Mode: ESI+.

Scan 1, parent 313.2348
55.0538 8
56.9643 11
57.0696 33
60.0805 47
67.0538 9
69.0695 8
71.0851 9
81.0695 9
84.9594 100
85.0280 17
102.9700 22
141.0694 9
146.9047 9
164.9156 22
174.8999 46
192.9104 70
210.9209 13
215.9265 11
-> Small ions: 69.0695 C5H9+, 60.0805 C3H10N+, 57.0696 C4H9+. Collision energy 50.

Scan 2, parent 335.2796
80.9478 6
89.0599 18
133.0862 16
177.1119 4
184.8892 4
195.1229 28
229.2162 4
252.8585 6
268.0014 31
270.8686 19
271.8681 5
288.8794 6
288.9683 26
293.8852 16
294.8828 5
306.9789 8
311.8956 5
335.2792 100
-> Ion C18H39O5+, likely [M+H]+ of C18H38O5; structure open. Collision energy 10.

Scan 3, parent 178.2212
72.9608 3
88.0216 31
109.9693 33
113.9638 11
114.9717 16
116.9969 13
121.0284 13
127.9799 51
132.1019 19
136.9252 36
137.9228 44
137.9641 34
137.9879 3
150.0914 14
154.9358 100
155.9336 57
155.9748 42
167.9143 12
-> Unassigned. Collision energy 20.

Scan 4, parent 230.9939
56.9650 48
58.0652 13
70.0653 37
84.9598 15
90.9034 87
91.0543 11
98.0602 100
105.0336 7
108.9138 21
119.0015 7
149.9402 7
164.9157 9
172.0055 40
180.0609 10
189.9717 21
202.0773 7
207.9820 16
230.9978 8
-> Small ions: 91.0543 C7H7+. Collision energy 60.

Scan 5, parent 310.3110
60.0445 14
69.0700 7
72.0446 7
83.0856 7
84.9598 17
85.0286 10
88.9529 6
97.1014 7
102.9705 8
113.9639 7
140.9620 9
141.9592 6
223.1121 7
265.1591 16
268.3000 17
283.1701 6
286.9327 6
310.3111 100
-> Tentative composition C20H40NO+. A better scan would help confirm this. Collision energy 30.

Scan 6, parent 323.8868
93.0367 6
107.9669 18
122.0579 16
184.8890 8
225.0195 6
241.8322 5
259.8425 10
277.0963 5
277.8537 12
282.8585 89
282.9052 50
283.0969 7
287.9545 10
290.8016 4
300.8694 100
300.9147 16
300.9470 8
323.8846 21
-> Likely inorganic or metal-containing ion. Estimated probability 0.80. Collision energy 10.

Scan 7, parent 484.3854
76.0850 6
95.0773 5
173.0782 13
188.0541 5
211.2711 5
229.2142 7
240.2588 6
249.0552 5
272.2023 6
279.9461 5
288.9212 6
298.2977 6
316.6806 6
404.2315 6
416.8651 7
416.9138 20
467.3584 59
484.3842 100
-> Composition C24H54NO8+; not identified further. A better scan would help confirm this. Collision energy 10.

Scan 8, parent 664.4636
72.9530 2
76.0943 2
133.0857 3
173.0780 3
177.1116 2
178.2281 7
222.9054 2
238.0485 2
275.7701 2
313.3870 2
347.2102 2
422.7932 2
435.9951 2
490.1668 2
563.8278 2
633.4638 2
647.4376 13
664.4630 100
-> Neutral losses: NH3 to 647.4376. Small ions: 133.0857 C6H13O3+. Possible markers: 133.0857 (polyethylene glycol unit). Collision energy 10.

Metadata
Organism listed for the study: Homo sapiens
Data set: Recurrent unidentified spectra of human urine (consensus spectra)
